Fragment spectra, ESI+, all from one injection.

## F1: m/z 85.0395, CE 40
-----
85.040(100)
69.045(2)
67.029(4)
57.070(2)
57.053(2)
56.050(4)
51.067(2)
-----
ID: Best ion formula, uncertain: C3H5N2O+. This scan alone may not settle the call. RT = 1025 s

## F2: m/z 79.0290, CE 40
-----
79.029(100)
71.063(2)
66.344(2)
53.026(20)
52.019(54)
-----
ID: C4H3N2+; most likely C4H2N2 as [M+H]+. No structure assigned. RT = 1036 s.
Peak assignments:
- 52.019 C3H2N+ (loss of HCN)
- 79.029 precursor

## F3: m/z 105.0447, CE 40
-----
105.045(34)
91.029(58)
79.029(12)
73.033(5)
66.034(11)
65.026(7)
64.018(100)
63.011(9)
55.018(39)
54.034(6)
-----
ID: Best ion formula, uncertain: C6H5N2+. RT = 1031 s.
Peak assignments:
- 64.018 C4H2N+ (loss of C2H3N)
- 66.034 C4H4N+ (loss of C2HN)
- 79.029 C4H3N2+ (loss of C2H2)
- 91.029 C5H3N2+ (loss of CH2)
- 105.045 precursor

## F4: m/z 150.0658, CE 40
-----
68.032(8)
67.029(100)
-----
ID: C7H8N3O+; most likely C7H7N3O as [M+H]+. No structure assigned. The spectrum may be mixed. RT = 1030 s.
Peak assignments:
- 67.029 C3H3N2+ (loss of C4H5NO)

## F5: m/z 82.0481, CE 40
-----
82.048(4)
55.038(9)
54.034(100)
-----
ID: C4H5N2+; most likely C4H4N2 as [M+H]+. No structure assigned. What was isolated is the M+1 isotope of that ion. The spectrum may be mixed. RT = 1036 s

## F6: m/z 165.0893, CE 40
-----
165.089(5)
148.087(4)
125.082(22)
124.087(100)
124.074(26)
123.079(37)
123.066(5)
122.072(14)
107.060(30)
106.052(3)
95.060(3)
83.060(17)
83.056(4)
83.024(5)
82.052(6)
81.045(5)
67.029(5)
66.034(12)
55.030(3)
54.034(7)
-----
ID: Neutral losses: C2H2O to 123.079. RT = 1026 s

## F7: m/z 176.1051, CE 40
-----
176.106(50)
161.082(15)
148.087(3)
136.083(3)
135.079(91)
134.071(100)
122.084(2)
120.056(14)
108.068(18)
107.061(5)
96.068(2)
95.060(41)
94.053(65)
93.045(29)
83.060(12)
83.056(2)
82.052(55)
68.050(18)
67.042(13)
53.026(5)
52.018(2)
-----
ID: Not annotated. RT = 1027 s

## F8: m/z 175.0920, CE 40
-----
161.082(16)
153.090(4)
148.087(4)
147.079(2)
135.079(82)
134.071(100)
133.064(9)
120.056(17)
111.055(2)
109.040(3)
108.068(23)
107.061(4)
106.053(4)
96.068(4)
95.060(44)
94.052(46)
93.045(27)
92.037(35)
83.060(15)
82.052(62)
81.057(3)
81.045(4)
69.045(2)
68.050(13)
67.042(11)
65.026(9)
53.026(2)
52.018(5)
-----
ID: No annotation. RT = 1029 s

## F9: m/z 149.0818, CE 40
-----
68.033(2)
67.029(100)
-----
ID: Ion formula C7H9N4+; adduct and structure open. RT = 1033 s.
Peak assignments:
- 67.029 C3H3N2+ (loss of C4H6N2)

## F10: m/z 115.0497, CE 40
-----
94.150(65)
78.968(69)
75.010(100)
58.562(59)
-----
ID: Ion formula C4H7N2O2+; adduct and structure open. This scan alone may not settle the call. Some main peaks are unassigned, so the spectrum may be mixed. RT = 1030 s

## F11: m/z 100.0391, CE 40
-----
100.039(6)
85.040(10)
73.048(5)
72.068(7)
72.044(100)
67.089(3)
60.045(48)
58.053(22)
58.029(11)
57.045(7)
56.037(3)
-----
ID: C4H6NO2+; most likely C4H5NO2 as [M+H]+. No structure assigned. The spectrum may be mixed. RT = 1025 s.
Peak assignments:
- 58.029 C2H4NO+ (loss of C2H2O)
- 72.044 C3H6NO+ (loss of CO)
- 100.039 precursor

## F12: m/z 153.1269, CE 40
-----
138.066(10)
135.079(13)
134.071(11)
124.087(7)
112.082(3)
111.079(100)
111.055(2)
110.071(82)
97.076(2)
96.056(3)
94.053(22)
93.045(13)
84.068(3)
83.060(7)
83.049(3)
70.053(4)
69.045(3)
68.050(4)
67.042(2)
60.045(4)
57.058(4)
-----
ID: Ion formula C10H17O+; adduct and structure open. This scan alone may not settle the call. Some main peaks are unassigned, so the spectrum may be mixed. The spectrum may be mixed. RT = 1026 s

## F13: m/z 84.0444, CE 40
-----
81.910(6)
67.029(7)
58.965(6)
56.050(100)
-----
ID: C4H6NO+; most likely C4H5NO as [M+H]+. No structure assigned. This scan alone may not settle the call. The spectrum may be mixed. RT = 1026 s.
Peak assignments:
- 56.050 C3H6N+ (loss of CO)

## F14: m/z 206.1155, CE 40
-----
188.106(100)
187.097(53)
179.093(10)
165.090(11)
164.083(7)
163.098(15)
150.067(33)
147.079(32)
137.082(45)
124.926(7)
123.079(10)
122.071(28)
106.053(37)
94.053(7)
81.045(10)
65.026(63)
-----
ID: Neutral losses: H2O to 188.106. RT = 1028 s

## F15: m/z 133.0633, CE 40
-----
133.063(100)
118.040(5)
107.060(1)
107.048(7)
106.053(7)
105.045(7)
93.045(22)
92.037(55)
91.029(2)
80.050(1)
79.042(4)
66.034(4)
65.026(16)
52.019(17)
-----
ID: Neutral losses: HCN to 106.053. RT = 1028 s

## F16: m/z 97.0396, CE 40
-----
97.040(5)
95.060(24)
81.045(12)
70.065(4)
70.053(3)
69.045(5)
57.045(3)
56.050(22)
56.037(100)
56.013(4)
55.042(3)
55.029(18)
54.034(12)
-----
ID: Best ion formula, uncertain: C4H5N2O+. The spectrum may be mixed. RT = 1027 s.
Peak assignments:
- 54.034 C3H4N+ (loss of HNCO)
- 55.029 C2H3N2+ (loss of C2H2O)
- 69.045 C3H5N2+ (loss of CO)
- 97.040 precursor

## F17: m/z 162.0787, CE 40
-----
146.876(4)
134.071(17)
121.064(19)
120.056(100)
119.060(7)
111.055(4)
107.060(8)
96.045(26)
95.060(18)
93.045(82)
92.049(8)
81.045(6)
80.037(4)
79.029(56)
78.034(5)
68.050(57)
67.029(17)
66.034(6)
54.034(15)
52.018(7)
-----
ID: Unknown. The spectrum may be mixed. RT = 1030 s

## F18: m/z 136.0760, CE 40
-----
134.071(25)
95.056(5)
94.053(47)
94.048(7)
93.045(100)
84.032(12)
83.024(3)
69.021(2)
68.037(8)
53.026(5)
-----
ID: No confident match or formula. The spectrum may be mixed. RT = 1030 s

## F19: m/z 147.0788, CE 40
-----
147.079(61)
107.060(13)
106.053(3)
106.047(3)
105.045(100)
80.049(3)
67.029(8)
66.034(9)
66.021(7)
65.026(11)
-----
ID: No confident match or formula. RT = 1029 s

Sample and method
Source: Canis lupus familiaris
Acquired on: Thermo Q Exactive Orbitrap
Run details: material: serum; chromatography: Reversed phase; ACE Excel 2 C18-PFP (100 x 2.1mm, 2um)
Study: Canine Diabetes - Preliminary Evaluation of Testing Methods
